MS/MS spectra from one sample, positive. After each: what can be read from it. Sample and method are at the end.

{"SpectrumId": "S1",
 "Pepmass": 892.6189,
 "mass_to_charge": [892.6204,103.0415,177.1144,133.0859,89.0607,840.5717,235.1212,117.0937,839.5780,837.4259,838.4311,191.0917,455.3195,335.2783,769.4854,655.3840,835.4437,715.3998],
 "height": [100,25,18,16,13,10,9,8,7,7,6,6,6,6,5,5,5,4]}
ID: Fragments with one fitting formula: 89.0607 C4H9O2+. Commonly read as 89.0607 (polyethylene glycol unit), though other structures fit. Elutes at 408 s.

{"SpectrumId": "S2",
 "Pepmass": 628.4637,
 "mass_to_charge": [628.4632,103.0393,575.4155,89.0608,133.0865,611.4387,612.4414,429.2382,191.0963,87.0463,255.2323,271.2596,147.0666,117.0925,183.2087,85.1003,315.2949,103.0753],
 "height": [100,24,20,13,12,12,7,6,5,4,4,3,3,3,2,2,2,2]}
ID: Tentatively CCCCCCCCCCCCCOCCOCCOCCOCCOCCOCCOCCOCCOCC(=O)O or a related isomer (C31H62O11, [M+NH4]+). Elutes at 412 s.
Peak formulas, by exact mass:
m/z 89.0608 C4H9O2+
m/z 103.0393 C4H7O3+
m/z 103.0753 C5H11O2+
m/z 117.0925 C6H13O2+
m/z 133.0865 C6H13O3+
m/z 147.0666 C6H11O4+
m/z 255.2323 C16H31O2+
m/z 611.4387 C31H63O11+ loss of NH3
m/z 628.4632 C31H66NO11+ (precursor)
Candidates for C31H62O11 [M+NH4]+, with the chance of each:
CCCCCCCCCCCCCOCCOCCOCCOCCOCCOCCOCCOCCOCC(=O)O (62%)
other (38%)

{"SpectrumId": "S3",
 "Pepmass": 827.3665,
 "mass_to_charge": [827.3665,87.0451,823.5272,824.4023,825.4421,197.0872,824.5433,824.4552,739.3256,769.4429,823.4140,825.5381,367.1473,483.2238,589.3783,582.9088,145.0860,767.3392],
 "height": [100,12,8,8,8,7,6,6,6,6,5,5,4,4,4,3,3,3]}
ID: Fragments with one fitting formula: 87.0451 C4H7O2+. Elutes at 417 s.

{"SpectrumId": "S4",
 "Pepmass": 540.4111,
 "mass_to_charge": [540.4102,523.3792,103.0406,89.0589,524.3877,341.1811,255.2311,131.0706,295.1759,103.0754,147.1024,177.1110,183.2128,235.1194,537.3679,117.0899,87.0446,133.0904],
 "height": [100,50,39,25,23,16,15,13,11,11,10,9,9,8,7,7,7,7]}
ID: Fragments with one fitting formula: 147.1024 C7H15O3+, 87.0446 C4H7O2+. Elutes at 415 s.

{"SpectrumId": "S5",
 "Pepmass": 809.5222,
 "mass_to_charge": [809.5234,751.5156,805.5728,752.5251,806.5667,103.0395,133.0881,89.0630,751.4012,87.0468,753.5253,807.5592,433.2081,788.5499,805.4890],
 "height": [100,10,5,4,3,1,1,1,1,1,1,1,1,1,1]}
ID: Best ion formula, uncertain: C39H78NaO15+. This ion alone may not settle the call. Elutes at 410 s.

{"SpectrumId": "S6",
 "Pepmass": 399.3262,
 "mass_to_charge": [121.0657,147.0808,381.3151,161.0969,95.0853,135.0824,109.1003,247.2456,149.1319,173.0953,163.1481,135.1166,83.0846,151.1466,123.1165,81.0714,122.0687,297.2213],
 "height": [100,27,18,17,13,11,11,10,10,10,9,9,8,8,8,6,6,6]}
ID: Tentative formulas, best first: C27H43O2+ (score 0.90, explains 36%). Under C27H43O2+: fragments: 163.1481 C12H19+, 161.0969 C11H13O+, 147.0808 C10H11O+, 123.1165 C9H15+, 121.0657 C8H9O+, 95.0853 C7H11+. Elutes at 420 s.

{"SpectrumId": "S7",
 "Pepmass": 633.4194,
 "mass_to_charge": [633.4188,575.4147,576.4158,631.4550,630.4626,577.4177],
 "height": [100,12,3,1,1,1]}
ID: [M+Na]+ of C31H62O11; probably CCCCCCCCCCCCCOCCOCCOCCOCCOCCOCCOCCOCCOCC(=O)O or a near isomer. Elutes at 412 s.
Peak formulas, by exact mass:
m/z 575.4147 C29H60NaO9+ loss of C2H2O2
m/z 633.4188 C31H62NaO11+ (precursor)
Candidates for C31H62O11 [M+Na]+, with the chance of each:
CCCCCCCCCCCCCOCCOCCOCCOCCOCCOCCOCCOCCOCC(=O)O (78%)
other (22%)

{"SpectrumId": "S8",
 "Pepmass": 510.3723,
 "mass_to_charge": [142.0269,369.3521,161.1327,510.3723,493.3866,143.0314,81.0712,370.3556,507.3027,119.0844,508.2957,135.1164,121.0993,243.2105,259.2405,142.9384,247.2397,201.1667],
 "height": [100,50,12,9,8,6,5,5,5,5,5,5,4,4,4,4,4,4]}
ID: Tentatively CC(C)CCCC(C)C1CCC2C3CC=C4CC(OP(=O)(O)OCCN)CCC4(C)C3CCC12C or a related isomer (C29H52NO4P, [M+H]+). This scan alone may not settle the call. Elutes at 418 s.
Peak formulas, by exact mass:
m/z 81.0712 C6H9+
m/z 142.0269 C2H9NO4P+
m/z 161.1327 C12H17+
m/z 369.3521 C27H45+
m/z 510.3723 C29H53NO4P+ (precursor)
Candidates, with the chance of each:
CC(C)CCCC(C)C1CCC2C3CC=C4CC(OP(=O)(O)OCCN)CCC4(C)C3CCC12C as [M+H]+ (37%)
CC(C)CCCC(C)C1CCC2C3CC=C4CC(OP5(=O)OCCO5)CCC4(C)C3CCC12C as [M+NH4]+ (4%)
other (59%)

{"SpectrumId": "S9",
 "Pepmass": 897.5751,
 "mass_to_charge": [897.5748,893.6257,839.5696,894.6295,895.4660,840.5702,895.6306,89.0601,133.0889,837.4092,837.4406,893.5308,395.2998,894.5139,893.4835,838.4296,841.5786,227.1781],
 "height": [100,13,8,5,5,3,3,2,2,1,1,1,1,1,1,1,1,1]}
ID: Fragments with one fitting formula: 89.0601 C4H9O2+. Elutes at 407 s.

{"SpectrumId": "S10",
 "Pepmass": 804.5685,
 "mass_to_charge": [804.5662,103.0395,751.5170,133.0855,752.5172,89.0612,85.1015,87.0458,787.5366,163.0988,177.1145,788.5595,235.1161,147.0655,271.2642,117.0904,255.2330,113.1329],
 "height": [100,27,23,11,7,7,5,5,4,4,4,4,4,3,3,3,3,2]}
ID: Fragments with one fitting formula: 163.0988 C8H11N4+, 113.1329 C8H17+, 103.0395 C4H7O3+, 85.1015 C6H13+. Elutes at 409 s.

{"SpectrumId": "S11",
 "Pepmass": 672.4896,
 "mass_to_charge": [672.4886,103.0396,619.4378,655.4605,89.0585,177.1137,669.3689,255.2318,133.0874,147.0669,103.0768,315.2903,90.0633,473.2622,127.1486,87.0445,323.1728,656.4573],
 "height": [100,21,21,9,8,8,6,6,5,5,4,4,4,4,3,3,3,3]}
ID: Fragments with one fitting formula: 133.0874 C6H13O3+, 127.1486 C9H19+, 103.0768 C5H11O2+, 103.0396 C4H7O3+, 87.0445 C4H7O2+. Commonly read as 133.0874 (polyethylene glycol unit), though other structures fit. Elutes at 412 s.

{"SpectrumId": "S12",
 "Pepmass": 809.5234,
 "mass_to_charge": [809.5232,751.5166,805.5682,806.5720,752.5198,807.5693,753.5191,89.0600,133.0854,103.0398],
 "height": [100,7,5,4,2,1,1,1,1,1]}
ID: Best ion formula, uncertain: C39H78NaO15+. This ion alone may not settle the call. Elutes at 409 s.

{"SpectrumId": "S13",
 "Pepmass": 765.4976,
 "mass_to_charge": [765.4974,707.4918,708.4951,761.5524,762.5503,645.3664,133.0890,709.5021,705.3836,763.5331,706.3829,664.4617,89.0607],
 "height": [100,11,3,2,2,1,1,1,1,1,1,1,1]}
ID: Ion formula C37H74NaO14+; adduct and structure open. This ion alone may not settle the call. Elutes at 410 s.

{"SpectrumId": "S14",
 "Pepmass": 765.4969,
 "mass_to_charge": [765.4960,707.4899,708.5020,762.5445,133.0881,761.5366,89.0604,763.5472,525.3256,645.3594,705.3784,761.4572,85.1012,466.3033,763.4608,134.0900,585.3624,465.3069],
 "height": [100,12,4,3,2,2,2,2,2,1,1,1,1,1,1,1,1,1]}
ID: Fragments with one fitting formula: 89.0604 C4H9O2+, 85.1012 C6H13+. Commonly read as 89.0604 (polyethylene glycol unit), though other structures fit. Elutes at 412 s.

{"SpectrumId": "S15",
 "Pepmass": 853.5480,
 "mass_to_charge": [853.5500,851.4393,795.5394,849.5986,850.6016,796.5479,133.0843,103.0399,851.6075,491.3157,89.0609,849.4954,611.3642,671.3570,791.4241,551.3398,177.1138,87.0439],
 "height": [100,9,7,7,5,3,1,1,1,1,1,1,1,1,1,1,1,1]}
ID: Fragments with one fitting formula: 103.0399 C4H7O3+, 89.0609 C4H9O2+, 87.0439 C4H7O2+. Elutes at 408 s.

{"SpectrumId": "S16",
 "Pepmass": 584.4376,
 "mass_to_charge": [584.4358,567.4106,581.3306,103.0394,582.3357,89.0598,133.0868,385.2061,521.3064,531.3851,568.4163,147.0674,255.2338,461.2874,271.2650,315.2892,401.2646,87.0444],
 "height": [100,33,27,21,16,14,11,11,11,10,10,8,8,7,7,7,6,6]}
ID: Fragments with one fitting formula: 147.0674 C7H7N4+, 133.0868 C6H13O3+, 103.0394 C4H7O3+, 89.0598 C4H9O2+, 87.0444 C4H7O2+. Commonly read as 133.0868 (polyethylene glycol unit), 89.0598 (polyethylene glycol unit), though other structures fit. Elutes at 413 s.

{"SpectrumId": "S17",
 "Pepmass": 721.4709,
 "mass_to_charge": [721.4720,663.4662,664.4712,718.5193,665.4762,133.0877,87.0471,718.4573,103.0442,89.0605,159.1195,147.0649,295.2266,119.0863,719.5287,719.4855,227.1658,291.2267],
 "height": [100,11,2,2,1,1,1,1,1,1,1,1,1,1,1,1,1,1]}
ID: Tentatively CCCCCCCCCCCCCOCCOCCOCCOCCOCCOCCOCCOCCOCCOCCOCC(=O)O or a related isomer (C35H70O13, [M+Na]+). Elutes at 412 s.
Peak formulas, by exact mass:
m/z 89.0605 C4H9O2+
m/z 119.0863 C9H11+
m/z 227.1658 C13H23O3+
m/z 295.2266 C16H32NaO3+
m/z 663.4662 C33H68NaO11+ loss of C2H2O2
m/z 721.4720 C35H70NaO13+ (precursor)
Candidates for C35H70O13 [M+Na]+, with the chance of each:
CCCCCCCCCCCCCOCCOCCOCCOCCOCCOCCOCCOCCOCCOCCOCC(=O)O (66%)
other (34%)

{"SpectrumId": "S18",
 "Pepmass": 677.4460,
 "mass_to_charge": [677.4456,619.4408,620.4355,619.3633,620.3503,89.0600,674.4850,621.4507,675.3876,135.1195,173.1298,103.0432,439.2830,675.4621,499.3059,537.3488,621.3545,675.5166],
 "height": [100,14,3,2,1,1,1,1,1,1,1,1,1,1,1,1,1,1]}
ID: Tentatively CCCCCCCCCCCCCOCCOCCOCCOCCOCCOCCOCCOCCOCCOCC(=O)O or a related isomer (C33H66O12, [M+Na]+). This ion alone may not settle the call. Elutes at 413 s.
Peak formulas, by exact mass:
m/z 89.0600 C4H9O2+
m/z 619.4408 C31H64NaO10+ loss of C2H2O2
m/z 677.4456 C33H66NaO12+ (precursor)

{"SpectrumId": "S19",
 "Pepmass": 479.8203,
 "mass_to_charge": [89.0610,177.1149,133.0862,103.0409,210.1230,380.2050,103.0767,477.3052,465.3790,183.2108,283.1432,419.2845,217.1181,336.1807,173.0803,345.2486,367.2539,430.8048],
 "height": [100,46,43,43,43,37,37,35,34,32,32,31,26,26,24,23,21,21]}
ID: Fragments with one fitting formula: 103.0767 C5H11O2+, 89.0610 C4H9O2+. Commonly read as 89.0610 (polyethylene glycol unit), though other structures fit. Elutes at 407 s.

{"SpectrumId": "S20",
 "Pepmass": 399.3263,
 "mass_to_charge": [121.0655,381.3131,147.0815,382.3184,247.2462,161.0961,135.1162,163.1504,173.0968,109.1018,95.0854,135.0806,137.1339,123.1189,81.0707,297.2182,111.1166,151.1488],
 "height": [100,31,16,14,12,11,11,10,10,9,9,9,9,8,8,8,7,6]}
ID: Likely formula C27H42O2 ([M+H]+, ion C27H43O2+). Class: Steroids and steroid derivatives. Elutes at 419 s.
Peak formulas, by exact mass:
m/z 81.0707 C6H9+
m/z 95.0854 C7H11+
m/z 109.1018 C8H13+
m/z 111.1166 C8H15+
m/z 121.0655 C8H9O+
m/z 135.0806 C9H11O+
m/z 137.1339 C10H17+
m/z 147.0815 C10H11O+
m/z 151.1488 C11H19+
m/z 161.0961 C11H13O+
m/z 173.0968 C12H13O+
Candidates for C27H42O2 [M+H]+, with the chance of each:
CC(C)CCCC(C)(O)C1CCC2C3CCC4=CC(=O)C=CC4(C)C3CCC21C (17%)
25-hydroxycholest-1,4-dien-3-one, CC(CCCC(C)(C)O)C1CCC2C3CCC4=CC(=O)C=CC4(C)C3CCC12C (6%)
other (77%)

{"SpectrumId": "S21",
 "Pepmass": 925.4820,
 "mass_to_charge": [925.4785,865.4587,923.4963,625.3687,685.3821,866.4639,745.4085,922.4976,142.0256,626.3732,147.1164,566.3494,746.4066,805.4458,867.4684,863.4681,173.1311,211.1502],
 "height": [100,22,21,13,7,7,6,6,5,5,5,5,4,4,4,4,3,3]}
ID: Best ion formula, uncertain: C45H74NaO18+. This scan alone may not settle the call. Elutes at 418 s.

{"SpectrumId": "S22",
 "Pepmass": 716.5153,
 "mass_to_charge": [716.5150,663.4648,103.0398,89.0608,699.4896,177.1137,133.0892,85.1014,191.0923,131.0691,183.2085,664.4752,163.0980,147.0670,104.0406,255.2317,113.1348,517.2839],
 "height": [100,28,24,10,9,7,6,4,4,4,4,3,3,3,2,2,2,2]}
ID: Mass differences fit NH3 to 699.4896. Fragments with one fitting formula: 103.0398 C4H7O3+, 89.0608 C4H9O2+, 85.1014 C6H13+. Commonly read as 89.0608 (polyethylene glycol unit), though other structures fit. Elutes at 411 s.

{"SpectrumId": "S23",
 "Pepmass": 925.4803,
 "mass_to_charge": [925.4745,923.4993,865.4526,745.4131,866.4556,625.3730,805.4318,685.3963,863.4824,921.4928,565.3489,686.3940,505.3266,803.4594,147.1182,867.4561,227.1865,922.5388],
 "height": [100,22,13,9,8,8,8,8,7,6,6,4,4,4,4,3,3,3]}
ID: Fragments with one fitting formula: 147.1182 C11H15+. Elutes at 417 s.

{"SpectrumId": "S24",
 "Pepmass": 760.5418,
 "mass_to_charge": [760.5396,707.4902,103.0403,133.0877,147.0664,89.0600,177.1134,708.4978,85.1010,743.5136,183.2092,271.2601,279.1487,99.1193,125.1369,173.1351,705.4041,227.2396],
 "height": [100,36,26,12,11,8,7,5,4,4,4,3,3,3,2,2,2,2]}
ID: Fragments with one fitting formula: 103.0403 C4H7O3+, 89.0600 C4H9O2+, 85.1010 C6H13+. Commonly read as 89.0600 (polyethylene glycol unit), though other structures fit. Elutes at 410 s.

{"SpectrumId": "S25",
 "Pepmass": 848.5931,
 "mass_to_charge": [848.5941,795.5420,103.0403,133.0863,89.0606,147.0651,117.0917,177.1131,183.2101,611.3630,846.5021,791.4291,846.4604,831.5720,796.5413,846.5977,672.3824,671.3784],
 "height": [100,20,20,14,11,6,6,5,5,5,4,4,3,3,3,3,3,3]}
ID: Mass differences fit NH3 to 831.5720. Fragments with one fitting formula: 117.0917 C6H13O2+, 103.0403 C4H7O3+, 89.0606 C4H9O2+. Commonly read as 89.0606 (polyethylene glycol unit), though other structures fit. Elutes at 408 s.

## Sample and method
Organism or sample type: Homo sapiens
MS platform: maXis impact HD
Material: stool (fecal swab)
Method: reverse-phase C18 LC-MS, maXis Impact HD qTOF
Extract: 90% ethanol-water
Data set: American Gut Phase 1 - Metabolomics
